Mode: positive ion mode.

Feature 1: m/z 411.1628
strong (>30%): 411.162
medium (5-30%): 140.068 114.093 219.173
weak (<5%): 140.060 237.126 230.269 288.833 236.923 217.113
Composition C18H28NaO9+; not identified further. This ion alone may not settle the call. tR 69 s.

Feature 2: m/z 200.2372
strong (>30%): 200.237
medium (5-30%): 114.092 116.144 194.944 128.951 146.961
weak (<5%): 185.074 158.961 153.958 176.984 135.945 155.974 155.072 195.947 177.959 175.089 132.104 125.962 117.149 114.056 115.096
Best ion formula, uncertain: C13H30N+. tR 71 s.

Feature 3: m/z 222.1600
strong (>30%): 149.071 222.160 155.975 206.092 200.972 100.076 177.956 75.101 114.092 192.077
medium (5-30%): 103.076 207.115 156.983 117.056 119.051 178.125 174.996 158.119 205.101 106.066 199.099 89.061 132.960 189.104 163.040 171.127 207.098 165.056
Likely formula C12H19N3O ([M+H]+, ion C12H20N3O+). tR 72 s.

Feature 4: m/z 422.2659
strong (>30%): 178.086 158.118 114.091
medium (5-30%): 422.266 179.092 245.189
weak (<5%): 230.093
Best ion formula, uncertain: C22H36N3O5+. Confidence 0.62. tR 72 s.
Annotated peaks: 114.091 = C6H12NO+; 158.118 = C8H16NO2+; 178.086 = C10H12NO2+; 230.093 = C12H12N3O2+; 245.189 = C17H25O+; 422.266 = precursor

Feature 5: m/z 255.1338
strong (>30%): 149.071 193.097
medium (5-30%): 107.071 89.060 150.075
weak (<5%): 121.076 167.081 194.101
Tentatively Cc1ccc(NC(=O)OCCOCCO)cc1N or a related isomer (C12H18N2O4, [M+H]+). Confidence 0.51. tR 72 s.
Annotated peaks: 89.060 = C4H9O2+; 107.071 = C4H11O3+; 121.076 = C7H9N2+; 149.071 = C8H9N2O+; 167.081 = C8H11N2O2+; 193.097 = C10H13N2O2+
Ranked candidates for C12H18N2O4 [M+H]+: Cc1ccc(NC(=O)OCCOCCO)cc1N (0.39); Cc1ccc(N)cc1NC(=O)OCCOCCO (0.21); Cc1c(N)cccc1NC(=O)OCCOCCO (0.15); something else (0.25)

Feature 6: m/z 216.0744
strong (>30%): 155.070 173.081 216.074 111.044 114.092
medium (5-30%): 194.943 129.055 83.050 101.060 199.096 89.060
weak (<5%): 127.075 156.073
Composition C9H11N3NaO2+; not identified further. This ion alone may not settle the call. tR 73 s.

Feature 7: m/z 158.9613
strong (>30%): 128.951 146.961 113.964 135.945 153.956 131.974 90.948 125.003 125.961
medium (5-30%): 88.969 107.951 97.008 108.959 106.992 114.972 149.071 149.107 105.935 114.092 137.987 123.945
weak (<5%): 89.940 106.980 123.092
Reads as inorganic or metal-containing ion. Confidence 0.80. tR 74 s.

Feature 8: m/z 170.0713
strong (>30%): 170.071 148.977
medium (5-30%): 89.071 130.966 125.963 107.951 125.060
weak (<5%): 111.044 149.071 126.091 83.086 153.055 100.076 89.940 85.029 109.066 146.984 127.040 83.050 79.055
By mass alone: 109.066 C7H9O+, 89.071 C3H9N2O+, 79.055 C6H7+. tR 78 s.

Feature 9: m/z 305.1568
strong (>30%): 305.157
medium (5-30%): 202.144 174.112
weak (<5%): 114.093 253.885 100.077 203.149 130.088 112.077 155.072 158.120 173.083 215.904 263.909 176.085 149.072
Best ion formula, uncertain: C12H26NaO7+. This scan alone may not settle the call. tR 79 s.

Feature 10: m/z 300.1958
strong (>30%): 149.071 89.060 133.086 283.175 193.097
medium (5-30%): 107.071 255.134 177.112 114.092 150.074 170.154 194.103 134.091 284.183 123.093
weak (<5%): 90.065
By mass alone: 123.093 C7H11N2+, 107.071 C4H11O3+, 89.060 C4H9O2+. tR 81 s.

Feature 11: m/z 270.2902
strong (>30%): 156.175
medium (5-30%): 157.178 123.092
Best ion formula, uncertain: C16H36N3+. Confidence 0.61. tR 83 s.
Annotated peaks: 156.175 = C10H22N+

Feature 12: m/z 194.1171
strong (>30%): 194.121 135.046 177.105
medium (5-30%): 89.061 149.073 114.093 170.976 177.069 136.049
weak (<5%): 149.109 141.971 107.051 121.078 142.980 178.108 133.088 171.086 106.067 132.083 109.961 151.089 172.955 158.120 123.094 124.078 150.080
By mass alone: 114.093 C6H12NO+, 89.061 C4H9O2+. tR 85 s.

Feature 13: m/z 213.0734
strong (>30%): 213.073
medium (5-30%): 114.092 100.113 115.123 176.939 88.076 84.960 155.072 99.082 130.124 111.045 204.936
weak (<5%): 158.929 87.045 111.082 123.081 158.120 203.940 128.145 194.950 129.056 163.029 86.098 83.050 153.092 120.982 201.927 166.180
By mass alone: 99.082 C6H11O+, 87.045 C4H7O2+, 83.050 C5H7O+. tR 86 s.

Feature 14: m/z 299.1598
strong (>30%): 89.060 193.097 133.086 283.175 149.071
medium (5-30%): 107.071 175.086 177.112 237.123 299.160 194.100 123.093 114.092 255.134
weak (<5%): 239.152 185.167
By mass alone: 123.093 C7H11N2+, 107.071 C4H11O3+, 89.060 C4H9O2+. Formula candidates: C14H23N2O5+ (score 0.15, explains 75%). tR 86 s.

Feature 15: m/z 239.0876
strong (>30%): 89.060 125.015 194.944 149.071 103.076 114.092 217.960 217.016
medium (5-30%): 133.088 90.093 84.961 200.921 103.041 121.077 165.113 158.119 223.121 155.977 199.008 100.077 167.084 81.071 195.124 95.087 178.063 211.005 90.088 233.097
By mass alone: 100.077 C5H10NO+, 95.087 C7H11+, 89.060 C4H9O2+, 81.071 C6H9+. tR 87 s.

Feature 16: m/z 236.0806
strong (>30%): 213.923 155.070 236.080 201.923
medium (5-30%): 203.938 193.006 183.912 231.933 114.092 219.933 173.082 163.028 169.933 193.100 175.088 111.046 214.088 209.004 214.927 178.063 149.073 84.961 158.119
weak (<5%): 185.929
By mass alone: 111.046 C6H7O2+. tR 88 s.

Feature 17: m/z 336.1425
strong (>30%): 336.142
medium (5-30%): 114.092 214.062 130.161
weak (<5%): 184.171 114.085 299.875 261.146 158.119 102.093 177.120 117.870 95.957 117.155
Best ion formula, uncertain: C16H19N5NaO2+. This scan alone may not settle the call. Confidence 0.73. tR 90 s.
Annotated peaks: 102.093 = C5H12NO+; 114.092 = C6H12NO+; 158.119 = C8H16NO2+; 336.142 = precursor

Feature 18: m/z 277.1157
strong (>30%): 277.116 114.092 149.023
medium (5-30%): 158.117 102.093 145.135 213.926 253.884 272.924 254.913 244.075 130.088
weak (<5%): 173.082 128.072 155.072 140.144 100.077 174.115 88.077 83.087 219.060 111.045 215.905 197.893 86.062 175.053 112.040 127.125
Tentatively Cc1ccc(NC(=O)OCCOCCO)cc1N or a related isomer (C12H18N2O4, [M+Na]+). Likely class: Benzene and substituted derivatives. This ion alone may not settle the call. Confidence 0.50. tR 92 s.
Annotated peaks: 83.087 = C6H11+; 86.062 = C4H8NO+; 88.077 = C4H10NO+; 100.077 = C5H10NO+; 102.093 = C5H12NO+; 111.045 = C6H7O2+; 112.040 = C5H6NO2+; 114.092 = C6H12NO+; 127.125 = C7H15N2+; 128.072 = C6H10NO2+; 130.088 = C6H12NO2+; 140.144 = C9H18N+; 149.023 = C8H5O3+; 158.117 = C8H16NO2+; 173.082 = C8H13O4+; 277.116 = precursor

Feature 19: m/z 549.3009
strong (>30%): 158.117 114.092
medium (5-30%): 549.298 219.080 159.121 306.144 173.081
Formula candidates: C29H45N2O6S+ (score 0.11, explains 100%). tR 92 s.

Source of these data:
Source: Homo sapiens
MS platform: Q Exactive
Preparation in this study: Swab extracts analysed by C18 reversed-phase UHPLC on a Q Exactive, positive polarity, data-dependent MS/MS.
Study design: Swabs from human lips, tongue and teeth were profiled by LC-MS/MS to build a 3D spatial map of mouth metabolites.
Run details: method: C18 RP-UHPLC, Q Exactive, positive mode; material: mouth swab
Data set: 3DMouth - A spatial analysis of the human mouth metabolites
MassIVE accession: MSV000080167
